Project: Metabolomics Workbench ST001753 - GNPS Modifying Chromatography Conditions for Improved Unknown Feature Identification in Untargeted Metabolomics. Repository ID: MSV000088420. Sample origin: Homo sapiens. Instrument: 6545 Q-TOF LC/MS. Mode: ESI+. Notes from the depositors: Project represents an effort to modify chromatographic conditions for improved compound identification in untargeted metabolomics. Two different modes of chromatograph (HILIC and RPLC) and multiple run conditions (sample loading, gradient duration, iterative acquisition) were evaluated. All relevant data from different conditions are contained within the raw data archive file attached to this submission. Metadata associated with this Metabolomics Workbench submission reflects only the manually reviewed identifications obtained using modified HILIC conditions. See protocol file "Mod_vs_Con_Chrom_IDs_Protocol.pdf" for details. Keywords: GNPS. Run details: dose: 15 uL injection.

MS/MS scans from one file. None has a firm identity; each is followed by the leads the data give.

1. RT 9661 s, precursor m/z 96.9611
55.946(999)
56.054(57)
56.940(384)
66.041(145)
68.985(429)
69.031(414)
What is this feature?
Reads as inorganic or metal-containing ion.

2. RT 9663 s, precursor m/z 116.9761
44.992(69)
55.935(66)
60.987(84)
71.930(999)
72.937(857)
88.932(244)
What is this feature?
Reads as inorganic or metal-containing ion.

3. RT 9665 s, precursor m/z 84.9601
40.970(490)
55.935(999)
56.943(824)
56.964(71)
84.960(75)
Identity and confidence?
Reads as inorganic or metal-containing ion.

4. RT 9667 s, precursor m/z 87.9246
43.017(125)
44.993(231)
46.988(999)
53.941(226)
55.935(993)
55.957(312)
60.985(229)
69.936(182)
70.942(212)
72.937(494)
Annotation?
Reads as inorganic or metal-containing ion.

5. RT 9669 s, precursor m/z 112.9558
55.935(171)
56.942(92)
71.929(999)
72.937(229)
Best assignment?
Reads as inorganic or metal-containing ion.

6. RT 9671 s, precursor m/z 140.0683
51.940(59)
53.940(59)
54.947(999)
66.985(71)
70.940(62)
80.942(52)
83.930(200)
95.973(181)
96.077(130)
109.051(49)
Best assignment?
Tentative composition C5H11NNaO2+. The call may need more than this one scan. Much of the strong signal is not assigned to this ion.

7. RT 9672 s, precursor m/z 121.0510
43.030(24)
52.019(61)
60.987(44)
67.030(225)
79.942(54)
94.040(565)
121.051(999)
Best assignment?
Likely Purine, c1ncc2nc[nH]c2n1 (C5H4N4, [M+H]+).
Possible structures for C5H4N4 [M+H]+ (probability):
- Purine, c1ncc2nc[nH]c2n1 (0.80)
- 4-aminopyrimidine-5-carbonitrile, N#Cc1cncnc1N (0.04)
- 1H-pyrrolo[2,3-d]imidazol-5-imine, N=C1C=c2[nH]cnc2=N1 (0.03)
- not listed (0.13)
Peak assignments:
- m/z 52.019 C3H2N+ (loss of C2H3N3)
- m/z 67.030 C3H3N2+ (loss of C2H2N2)
- m/z 94.040 C4H4N3+ (loss of HCN)
- m/z 121.051 C5H5N4+ precursor

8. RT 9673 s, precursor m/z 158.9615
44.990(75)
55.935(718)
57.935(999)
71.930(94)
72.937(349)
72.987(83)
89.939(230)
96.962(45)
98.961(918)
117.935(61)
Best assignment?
Reads as inorganic or metal-containing ion.

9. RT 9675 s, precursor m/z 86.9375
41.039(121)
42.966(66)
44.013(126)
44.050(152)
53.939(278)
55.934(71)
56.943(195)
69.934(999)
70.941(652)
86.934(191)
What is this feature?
No confident formula. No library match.

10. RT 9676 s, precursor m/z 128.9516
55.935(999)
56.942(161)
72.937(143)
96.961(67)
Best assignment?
Reads as inorganic or metal-containing ion.

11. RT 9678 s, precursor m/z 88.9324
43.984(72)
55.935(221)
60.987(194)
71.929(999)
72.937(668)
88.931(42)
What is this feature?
Reads as inorganic or metal-containing ion.

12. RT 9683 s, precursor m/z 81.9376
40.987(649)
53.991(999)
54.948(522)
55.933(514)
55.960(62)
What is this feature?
Reads as inorganic or metal-containing ion.

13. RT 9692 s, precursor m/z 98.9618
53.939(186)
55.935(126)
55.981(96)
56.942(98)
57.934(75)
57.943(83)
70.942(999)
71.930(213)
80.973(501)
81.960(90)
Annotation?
Reads as inorganic or metal-containing ion.

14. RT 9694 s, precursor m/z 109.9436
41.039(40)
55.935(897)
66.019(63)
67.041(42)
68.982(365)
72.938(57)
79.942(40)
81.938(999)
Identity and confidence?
Reads as inorganic or metal-containing ion.

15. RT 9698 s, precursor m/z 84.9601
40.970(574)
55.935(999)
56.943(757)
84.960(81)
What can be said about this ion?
Reads as inorganic or metal-containing ion.

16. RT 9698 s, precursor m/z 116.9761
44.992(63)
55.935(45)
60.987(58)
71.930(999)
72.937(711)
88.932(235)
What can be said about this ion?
Reads as inorganic or metal-containing ion.

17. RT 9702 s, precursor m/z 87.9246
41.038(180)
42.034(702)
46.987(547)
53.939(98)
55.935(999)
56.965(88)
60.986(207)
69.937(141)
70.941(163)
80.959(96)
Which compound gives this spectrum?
Reads as inorganic or metal-containing ion.

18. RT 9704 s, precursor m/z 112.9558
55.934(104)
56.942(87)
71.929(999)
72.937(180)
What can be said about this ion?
Reads as inorganic or metal-containing ion.

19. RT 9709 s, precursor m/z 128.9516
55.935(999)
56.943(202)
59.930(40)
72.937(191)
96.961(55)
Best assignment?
Reads as inorganic or metal-containing ion.

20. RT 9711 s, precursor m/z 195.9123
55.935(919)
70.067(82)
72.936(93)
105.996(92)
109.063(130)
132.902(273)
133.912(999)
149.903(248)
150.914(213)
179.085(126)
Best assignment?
Reads as inorganic or metal-containing ion.

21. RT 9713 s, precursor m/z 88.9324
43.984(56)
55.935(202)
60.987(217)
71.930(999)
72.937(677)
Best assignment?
Reads as inorganic or metal-containing ion.

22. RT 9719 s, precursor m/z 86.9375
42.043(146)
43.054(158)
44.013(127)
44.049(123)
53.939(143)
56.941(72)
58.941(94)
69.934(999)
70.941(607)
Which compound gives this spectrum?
No confident formula. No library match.

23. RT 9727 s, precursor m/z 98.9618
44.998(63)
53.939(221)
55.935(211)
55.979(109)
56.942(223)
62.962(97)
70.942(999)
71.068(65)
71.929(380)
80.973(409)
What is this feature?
Reads as inorganic or metal-containing ion.

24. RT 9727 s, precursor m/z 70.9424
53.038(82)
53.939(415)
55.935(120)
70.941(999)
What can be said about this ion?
Reads as inorganic or metal-containing ion. This scan alone may not settle the call.

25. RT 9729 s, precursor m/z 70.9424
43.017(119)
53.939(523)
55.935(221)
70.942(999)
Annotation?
Reads as inorganic or metal-containing ion.

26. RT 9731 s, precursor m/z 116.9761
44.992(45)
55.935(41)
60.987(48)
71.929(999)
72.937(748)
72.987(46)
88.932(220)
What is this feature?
Reads as inorganic or metal-containing ion.

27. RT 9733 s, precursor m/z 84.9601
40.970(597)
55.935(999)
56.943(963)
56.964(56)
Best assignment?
Reads as inorganic or metal-containing ion.

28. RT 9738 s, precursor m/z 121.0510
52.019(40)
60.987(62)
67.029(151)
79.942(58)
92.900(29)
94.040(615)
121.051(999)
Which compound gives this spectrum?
Likely Purine, c1ncc2nc[nH]c2n1 (C5H4N4, [M+H]+). Class: Diazines.
Possible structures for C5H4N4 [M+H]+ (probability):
- Purine, c1ncc2nc[nH]c2n1 (0.80)
- 4-aminopyrimidine-5-carbonitrile, N#Cc1cncnc1N (0.04)
- 1H-pyrrolo[2,3-d]imidazol-5-imine, N=C1C=c2[nH]cnc2=N1 (0.03)
- not listed (0.13)
Peak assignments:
- m/z 52.019 C3H2N+ (loss of C2H3N3)
- m/z 67.029 C3H3N2+ (loss of C2H2N2)
- m/z 94.040 C4H4N3+ (loss of HCN)
- m/z 121.051 C5H5N4+ precursor

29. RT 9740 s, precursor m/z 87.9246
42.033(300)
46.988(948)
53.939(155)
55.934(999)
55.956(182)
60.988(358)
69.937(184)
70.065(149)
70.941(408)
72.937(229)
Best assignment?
Reads as inorganic or metal-containing ion.

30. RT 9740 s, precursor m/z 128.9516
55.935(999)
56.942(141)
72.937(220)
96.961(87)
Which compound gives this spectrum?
Reads as inorganic or metal-containing ion.
